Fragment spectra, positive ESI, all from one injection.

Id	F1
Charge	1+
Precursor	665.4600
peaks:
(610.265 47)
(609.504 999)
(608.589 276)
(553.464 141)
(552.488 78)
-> Ion formula probably C42H64O4P+. The selected precursor is its M+2 isotope peak. Eluted at 3627 s.

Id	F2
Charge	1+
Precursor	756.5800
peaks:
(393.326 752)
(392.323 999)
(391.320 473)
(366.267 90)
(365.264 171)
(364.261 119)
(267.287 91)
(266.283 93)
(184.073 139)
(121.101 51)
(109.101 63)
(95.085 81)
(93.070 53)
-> Low-mass fragments fit 121.101 C9H13+, 109.101 C8H13+, 95.085 C7H11+, 93.070 C7H9+. No formula scored well. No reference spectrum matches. Eluted at 3620 s.

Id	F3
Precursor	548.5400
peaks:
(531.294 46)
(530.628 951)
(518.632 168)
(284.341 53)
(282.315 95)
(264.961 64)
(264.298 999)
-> The ion is C36H70NO2+. This scan alone may not settle the call. Much of the strong signal is not assigned to this ion. Eluted at 3587 s.

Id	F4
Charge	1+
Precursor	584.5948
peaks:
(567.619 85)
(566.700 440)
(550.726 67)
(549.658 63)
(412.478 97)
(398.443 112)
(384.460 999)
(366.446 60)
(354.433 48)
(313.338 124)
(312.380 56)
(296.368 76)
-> Ion formula probably C37H78NO3+. This scan alone may not settle the call. Much of the strong signal is not assigned to this ion. Eluted at 3609 s.

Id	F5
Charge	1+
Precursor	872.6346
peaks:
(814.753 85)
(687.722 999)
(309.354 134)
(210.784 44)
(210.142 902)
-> Ion formula probably C48H91NO10P+. This scan alone may not settle the call. Eluted at 3613 s.

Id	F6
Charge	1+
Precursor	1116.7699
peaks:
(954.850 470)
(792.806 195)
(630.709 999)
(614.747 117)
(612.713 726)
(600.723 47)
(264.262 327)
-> Ion formula probably C60H110NO17+. This scan alone may not settle the call. Much of the strong signal is not assigned to this ion. Eluted at 3606 s.

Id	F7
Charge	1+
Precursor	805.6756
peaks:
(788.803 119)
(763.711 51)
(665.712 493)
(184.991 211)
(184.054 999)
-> Ion formula probably C45H94N2O7P+. This scan alone may not settle the call. Eluted at 3611 s.

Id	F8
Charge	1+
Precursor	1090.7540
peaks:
(604.602 91) [C40H78NO2+]
(588.607 70)
(586.591 47)
(282.279 143) [C18H36NO+]
(264.268 999) [C18H34N+]
(252.268 124) [C17H34N+]
-> [M+H-H2O]+ of C58H109NO18; a weak lead is CCCCCCCCCCCCCC=CC(O)C(COC1OC(COC2OC(CO)C(OC3OC(CO)C(O)C(O)C3O)C(O)C2O)C(O)C(O)C1O)NC(=O)CCCCCCCCCCCCCCCCCCCCC or something close to it. Likely class: Sphingolipids. Eluted at 3609 s.
Possible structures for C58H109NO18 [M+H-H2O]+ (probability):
  5% CCCCCCCCCCCCCC=CC(O)C(COC1OC(CO)C(OC2OC(CO)C(OC3OC(CO)C(O)C(O)C3O)C(O)C2O)C(O)C1O)NC(=O)CCCCCCCCCCCCCCCCCCCCC
  5% CCCCCCCCCCCCCC=CC(O)C(COC1OC(COC2OC(CO)C(OC3OC(CO)C(O)C(O)C3O)C(O)C2O)C(O)C(O)C1O)NC(=O)CCCCCCCCCCCCCCCCCCCCC
  90% none of these

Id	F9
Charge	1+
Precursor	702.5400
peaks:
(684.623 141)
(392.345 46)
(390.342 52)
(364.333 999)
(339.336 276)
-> Tentatively the lipid PE 34:0 (C39H78NO8P, [M+H-H2O]+). This scan alone may not settle the call. Eluted at 3616 s.

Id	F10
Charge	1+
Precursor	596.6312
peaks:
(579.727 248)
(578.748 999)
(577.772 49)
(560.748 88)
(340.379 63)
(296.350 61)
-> Likely inorganic or metal-containing ion. Eluted at 3616 s.

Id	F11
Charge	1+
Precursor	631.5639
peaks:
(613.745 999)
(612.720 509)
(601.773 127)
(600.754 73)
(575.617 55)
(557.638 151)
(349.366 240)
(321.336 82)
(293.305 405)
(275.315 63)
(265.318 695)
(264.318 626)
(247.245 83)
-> Ion formula probably C41H75O4+. This scan alone may not settle the call. Much of the strong signal is not assigned to this ion. Eluted at 3600 s.

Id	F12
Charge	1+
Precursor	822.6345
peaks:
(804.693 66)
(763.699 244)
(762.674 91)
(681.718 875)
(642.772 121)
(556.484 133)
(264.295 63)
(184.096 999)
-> Tentatively the lipid PC 40:3 (C48H90NO8P, [M+H-H2O]+). Much of the strong signal is not assigned to this ion. Eluted at 3617 s.

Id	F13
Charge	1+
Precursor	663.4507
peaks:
(607.390 225) [C38H56O4P+]
(551.327 795) [C34H48O4P+]
(495.264 999) [C30H40O4P+]
(439.202 128) [C26H32O4P+]
-> [M+H]+ of C42H63O4P, probably Tris(2,4-di-tert-butylphenyl)phosphate, CC(C)(C)c1ccc(OP(=O)(Oc2ccc(C(C)(C)C)cc2C(C)(C)C)Oc2ccc(C(C)(C)C)cc2C(C)(C)C)c(C(C)(C)C)c1. Likely class: Organic phosphoric acids and derivatives. Eluted at 3623 s.
Possible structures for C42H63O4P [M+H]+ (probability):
  80% Tris(2,4-di-tert-butylphenyl)phosphate, CC(C)(C)c1ccc(OP(=O)(Oc2ccc(C(C)(C)C)cc2C(C)(C)C)Oc2ccc(C(C)(C)C)cc2C(C)(C)C)c(C(C)(C)C)c1
  4% tris(3,5-ditert-butylphenyl) phosphate, CC(C)(C)c1cc(OP(=O)(Oc2cc(C(C)(C)C)cc(C(C)(C)C)c2)Oc2cc(C(C)(C)C)cc(C(C)(C)C)c2)cc(C(C)(C)C)c1
  16% none of these

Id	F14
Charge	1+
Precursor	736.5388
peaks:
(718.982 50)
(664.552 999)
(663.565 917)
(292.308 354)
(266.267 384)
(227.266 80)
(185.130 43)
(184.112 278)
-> Ion formula probably C51H71NNaO+. This scan alone may not settle the call. Much of the strong signal is not assigned to this ion. Eluted at 3594 s.

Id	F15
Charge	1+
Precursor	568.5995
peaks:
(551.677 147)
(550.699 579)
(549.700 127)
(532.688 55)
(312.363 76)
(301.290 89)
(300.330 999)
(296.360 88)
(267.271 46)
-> Ion formula probably C37H78NO2+. Eluted at 3621 s.

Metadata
Source: Homo sapiens
Instrument: LTQ Orbitrap Velos
Preparation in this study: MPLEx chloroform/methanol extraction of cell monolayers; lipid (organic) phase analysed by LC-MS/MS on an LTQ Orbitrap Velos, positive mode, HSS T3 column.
Sample metadata: material: primary human airway epithelial cells; method: lipidomics LC-MS/MS positive mode, HSS T3 column, LTQ Orbitrap Velos; treatment: mock infection; time: 0 h
Project: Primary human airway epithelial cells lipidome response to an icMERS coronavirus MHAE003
